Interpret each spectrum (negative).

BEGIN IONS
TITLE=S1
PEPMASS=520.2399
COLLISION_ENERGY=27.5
57.0345 36 C3H5O-
59.0139 80 C2H3O2-
61.9885 70
65.0188 13
68.9957 15
69.0764 27
69.0805 100
71.0138 67 C3H3O2-
73.0297 15 C3H5O2-
85.0296 23 C4H5O2-
87.0087 11 C3H3O3-
89.0247 32 C3H5O3-
101.0245 78 C4H5O3-
113.0248 32 C5H5O3-
125.0250 26 C6H5O3-
161.0458 36 C6H9O5-
261.9104 12
315.1818 27 C16H27O6-
315.2168 14
408.7532 14
477.2351 96 C22H37O11- (HNCO lost)
END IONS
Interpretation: The ion is C23H38NO12-.

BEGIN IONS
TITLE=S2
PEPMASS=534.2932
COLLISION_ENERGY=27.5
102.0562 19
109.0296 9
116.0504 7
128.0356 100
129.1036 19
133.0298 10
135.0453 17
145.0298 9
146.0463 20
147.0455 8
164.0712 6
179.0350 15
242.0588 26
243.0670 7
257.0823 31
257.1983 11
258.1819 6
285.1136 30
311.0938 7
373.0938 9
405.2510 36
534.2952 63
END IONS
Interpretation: Mass differences fit C5H7NO3 to 405.2510. Low-mass fragments fit 146.0463 C5H8NO4-, 129.1036 C6H13N2O-, 128.0356 C5H6NO3-, 116.0504 C8H6N-, 109.0296 C6H5O2-, 102.0562 C4H8NO2-. Formula candidates: C26H40N5O7-, score 0.31.

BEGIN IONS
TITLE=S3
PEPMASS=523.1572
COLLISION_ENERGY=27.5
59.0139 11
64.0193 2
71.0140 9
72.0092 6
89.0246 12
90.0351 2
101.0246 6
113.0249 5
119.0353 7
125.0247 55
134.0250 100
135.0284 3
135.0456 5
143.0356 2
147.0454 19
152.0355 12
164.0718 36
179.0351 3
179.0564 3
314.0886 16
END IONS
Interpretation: Formula candidates: C23H27N2O12-, score 0.77. If right, neutral C23H28N2O12, [M-H]-. If C23H27N2O12-: assigned ions: 314.0886 C13H16NO8-, 164.0718 C9H10NO2-, 152.0355 C7H6NO3-, 147.0454 C9H7O2-, 135.0456 C8H7O2-, 134.0250 C7H4NO2-, 125.0247 C6H5O3-, 119.0353 C4H7O4-, 113.0249 C5H5O3-, 101.0246 C4H5O3-, 89.0246 C3H5O3-, 72.0092 C2H2NO2-, 71.0140 C3H3O2-, 59.0139 C2H3O2-.

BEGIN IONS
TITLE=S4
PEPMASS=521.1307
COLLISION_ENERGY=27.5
59.0139 4
69.0783 5
109.0296 5 C6H5O2-
119.0505 2
121.0298 5 C7H5O2-
123.0456 8 C7H7O2-
135.0455 3
147.0455 9 C9H7O2-
148.0535 4
149.0612 8 C9H9O2-
161.0244 4 C9H5O3-
174.0324 5
175.0403 100 C10H7O3-
176.0441 3
271.0979 10 C16H15O4-
297.0771 50 C17H13O5-
298.0804 3
315.0877 2
339.0879 4 C19H15O6-
341.0653 7
399.0937 5 C17H19O11-
521.1310 19 precursor
END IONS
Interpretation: Tentative composition C24H25O13-.

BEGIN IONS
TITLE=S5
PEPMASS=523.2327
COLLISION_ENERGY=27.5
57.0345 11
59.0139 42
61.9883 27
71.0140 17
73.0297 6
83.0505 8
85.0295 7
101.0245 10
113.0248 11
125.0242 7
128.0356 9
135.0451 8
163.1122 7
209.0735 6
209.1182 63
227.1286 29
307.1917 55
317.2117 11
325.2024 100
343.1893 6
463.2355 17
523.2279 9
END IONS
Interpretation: Low-mass fragments fit 128.0356 C5H6NO3-, 125.0242 C6H5O3-, 113.0248 C5H5O3-, 101.0245 C4H5O3-, 85.0295 C4H5O2-, 83.0505 C5H7O-, 73.0297 C3H5O2-, 71.0140 C3H3O2-, 59.0139 C2H3O2-, 57.0345 C3H5O-.

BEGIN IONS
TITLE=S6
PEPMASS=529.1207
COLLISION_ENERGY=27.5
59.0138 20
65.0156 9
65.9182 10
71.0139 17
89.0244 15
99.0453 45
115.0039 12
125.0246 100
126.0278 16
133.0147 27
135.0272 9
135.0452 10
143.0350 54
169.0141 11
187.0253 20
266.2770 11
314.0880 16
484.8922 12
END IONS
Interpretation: Formula candidates: C22H25O15-, score 0.87. If right, neutral C22H26O15, [M-H]-. If C22H25O15-: fragment formulas: 187.0253 C7H7O6-, 169.0141 C7H5O5-, 143.0350 C6H7O4-, 135.0452 C8H7O2-, 133.0147 C4H5O5-, 125.0246 C6H5O3-, 115.0039 C4H3O4-, 99.0453 C5H7O2-, 89.0244 C3H5O3-, 71.0139 C3H3O2-, 59.0138 C2H3O2-.

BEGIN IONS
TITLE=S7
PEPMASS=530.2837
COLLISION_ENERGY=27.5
88.0405 50 C3H6NO2-
101.0722 6 C4H9N2O-
116.0719 7 C5H10NO2-
127.0515 16 C5H7N2O2-
128.0356 13 C5H6NO3-
129.1035 16 C6H13N2O-
143.1193 14 C7H15N2O-
169.0987 7 C8H13N2O2-
179.1190 22 C10H15N2O-
180.1026 9 C10H14NO2-
187.1093 16 C8H15N2O3-
200.1404 10 C9H18N3O2-
222.1249 37 C11H16N3O2-
223.1085 6 C11H15N2O3-
240.1356 24 C11H18N3O3-
258.1466 20 C11H20N3O4-
397.2088 10
468.2468 22 C21H34N5O7- (C2H6O2 lost)
486.2574 98 C21H36N5O8- (C2H4O lost)
487.2614 7
512.2765 9
530.2851 100 precursor
END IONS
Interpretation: Likely formula C23H41N5O9 ([M-H]-, ion C23H40N5O9-).

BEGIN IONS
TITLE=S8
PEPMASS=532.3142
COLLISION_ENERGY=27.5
57.0345 19 C3H5O-
59.0138 21 C2H3O2-
71.0139 8 C3H3O2-
73.0296 3 C3H5O2-
87.0564 12 C3H7N2O-
89.0246 5 C3H5O3-
99.0452 18 C5H7O2-
100.0485 4
101.0245 7 C4H5O3-
113.0246 5 C5H5O3-
125.0247 8 C6H5O3-
129.1035 12 C6H13N2O-
140.0829 5 C6H10N3O-
147.0454 12 C9H7O2-
158.0936 28 C6H12N3O2-
161.0455 3 C6H9O5-
164.0717 23 C9H10NO2-
191.1193 5 C11H15N2O-
242.1875 13 C12H24N3O2-
253.1662 3 C11H25O6-
262.1565 5 C14H20N3O2-
532.3146 100 precursor
END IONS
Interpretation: Tentative composition C27H42N5O6-.

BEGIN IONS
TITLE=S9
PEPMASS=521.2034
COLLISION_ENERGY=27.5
59.0138 29 C2H3O2-
71.0139 25 C3H3O2-
85.0296 9 C4H5O2-
89.0243 14 C3H5O3-
101.0246 16 C4H5O3-
109.0298 6 C6H5O2-
113.0246 5 C5H5O3-
119.0350 8 C4H7O4-
159.0451 6 C10H7O2-
160.0531 8 C10H8O2-•
172.0519 4
173.0614 6 C11H9O2-
175.0767 6 C11H11O2-
241.0504 6 C14H9O4-
299.0904 4
313.1092 9 C18H17O5-
329.1031 5 C18H17O6-
329.1392 30 C19H21O5-
344.1264 21 C19H20O6-•
359.1505 69 C20H23O6-
360.1530 6
521.2029 100 precursor
END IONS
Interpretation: [M-H]- of C26H34O11; probably Isolariciresinol 9-O-glucoside, COc1cc(C2c3cc(O)c(OC)cc3CC(COC3OC(CO)C(O)C(O)C3O)C2CO)ccc1O or a near isomer.
Structure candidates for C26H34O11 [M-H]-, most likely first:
0.09 Isolariciresinol 9-O-glucoside, COc1cc(C2c3cc(O)c(OC)cc3CC(COC3OC(CO)C(O)C(O)C3O)C2CO)ccc1O
0.06 Isolariciresinol 9'-O-glucoside, COc1cc(C2c3cc(O)c(OC)cc3CC(CO)C2COC2OC(CO)C(O)C(O)C2O)ccc1O
0.85 none of these

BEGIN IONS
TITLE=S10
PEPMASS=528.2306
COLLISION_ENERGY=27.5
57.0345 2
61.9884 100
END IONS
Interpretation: Formula candidates: C21H38NO14-, score 0.85; C32H35NO4P-, score 0.08.

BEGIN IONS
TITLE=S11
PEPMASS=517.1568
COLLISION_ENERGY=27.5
59.0138 13 C2H3O2-
71.0139 17 C3H3O2-
85.0295 11 C4H5O2-
89.0246 10 C3H5O3-
101.0244 10 C4H5O3-
113.0246 21 C5H5O3-
119.0352 4 C4H7O4-
132.0219 24
134.0375 54 C8H6O2-•
143.0353 4
149.0611 9 C9H9O2-
160.0168 97
161.0452 7 C6H9O5-
175.0402 100 C10H7O3-
176.0444 5
178.0274 10
193.0508 96 C10H9O4-
194.0536 5
217.0501 5
235.0614 6 C12H11O5-
259.0609 11 C14H11O5-
337.0927 4 C16H17O8-
END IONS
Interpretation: [M-H]- of C22H30O14; a weak lead is COc1cc(C=CC(=O)OCC2OC(CO)(OC3OC(CO)C(O)C(O)C3O)C(O)C2O)ccc1O or something close to it.
Structure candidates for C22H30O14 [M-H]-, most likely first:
0.16 Arillatose B, COc1cc(C=CC(=O)OCC2OC(OC3(CO)OC(CO)C(O)C3O)C(O)C(O)C2O)ccc1O
0.07 COc1cc(C=CC(=O)OCC2OC(CO)(OC3OC(CO)C(O)C(O)C3O)C(O)C2O)ccc1O
0.77 none of these

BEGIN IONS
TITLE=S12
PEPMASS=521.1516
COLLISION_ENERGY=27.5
59.0139 27 C2H3O2-
71.0139 12 C3H3O2-
89.0244 7 C3H5O3-
93.0346 38 C6H5O-
108.0219 10 C6H4O2-•
109.0296 29 C6H5O2-
135.0454 45 C8H7O2-
137.0246 100 C7H5O3-
149.0608 14 C9H9O2-
161.0249 18 C9H5O3-
161.0609 15 C10H9O2-
175.0400 8 C10H7O3-
179.0350 39 C9H7O4-
187.0401 13 C11H7O3-
242.0586 33 C14H10O4-•
243.0660 20 C14H11O4-
269.0818 7 C16H13O4-
271.0977 72 C16H15O4-
297.0749 8
299.0775 60 C13H15O8-
315.0884 14
359.0766 16
END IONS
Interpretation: Likely formula C21H30O15 ([M-H]-, ion C21H29O15-).
Structure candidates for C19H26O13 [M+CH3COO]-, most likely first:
0.14 O=C(OCC1OC(OC2(CO)OC(CO)C(O)C2O)C(O)C(O)C1O)c1ccc(O)cc1
0.86 none of these

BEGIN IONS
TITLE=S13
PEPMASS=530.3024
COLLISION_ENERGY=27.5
69.0475 9
78.9591 24
96.9602 8
152.9956 6
168.0428 2
193.8949 3
224.0694 9
249.9210 4
255.2331 100 C16H31O2-
256.2360 6
480.3101 56
481.3139 5
530.3074 2 precursor
END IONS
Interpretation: Probably LPC 16:0, C24H50NO7P, as [M+Cl]-.

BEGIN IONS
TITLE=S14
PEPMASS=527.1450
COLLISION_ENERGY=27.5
59.0138 3
71.0139 5 C3H3O2-
78.9591 6
79.9573 3
90.9715 11
96.9602 100 HO4S-
116.9869 2
118.9664 11
146.9616 10
161.9481 2
205.1229 2
237.0097 2
249.1128 3
279.0909 2
305.0711 3
323.0812 3
335.0796 3
429.1738 2
467.1238 88 C18H27O12S- (C2H4O2 lost)
468.1309 8
484.0998 3
END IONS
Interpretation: Tentative composition C20H31O14S-.

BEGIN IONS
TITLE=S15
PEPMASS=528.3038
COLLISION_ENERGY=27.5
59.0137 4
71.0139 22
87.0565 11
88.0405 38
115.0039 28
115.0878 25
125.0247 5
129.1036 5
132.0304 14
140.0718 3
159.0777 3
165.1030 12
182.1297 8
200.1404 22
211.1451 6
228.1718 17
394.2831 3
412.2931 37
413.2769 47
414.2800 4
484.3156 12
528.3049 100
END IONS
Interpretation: Mass differences fit CO2 to 484.3156. Low-mass fragments fit 159.0777 C6H11N2O3-, 140.0718 C7H10NO2-, 129.1036 C6H13N2O-, 125.0247 C6H5O3-, 115.0878 C5H11N2O-, 115.0039 C4H3O4-, 88.0405 C3H6NO2-, 87.0565 C3H7N2O-, 71.0139 C3H3O2-, 59.0137 C2H3O2-. Formula candidates: C24H42N5O8-, score 0.08.
